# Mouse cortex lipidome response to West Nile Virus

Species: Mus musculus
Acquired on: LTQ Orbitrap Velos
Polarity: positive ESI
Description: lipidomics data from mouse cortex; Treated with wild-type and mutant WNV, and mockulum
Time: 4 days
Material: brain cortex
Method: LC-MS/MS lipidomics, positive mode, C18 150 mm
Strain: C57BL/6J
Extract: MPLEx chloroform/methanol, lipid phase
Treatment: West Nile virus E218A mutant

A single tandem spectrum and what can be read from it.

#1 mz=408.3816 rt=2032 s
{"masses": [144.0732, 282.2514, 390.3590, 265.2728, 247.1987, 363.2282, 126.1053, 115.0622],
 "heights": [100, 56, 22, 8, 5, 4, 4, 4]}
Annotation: Ion formula C26H50NO2+; adduct and structure open. This scan alone may not settle the call. Some main peaks are unassigned, so the spectrum may be mixed.
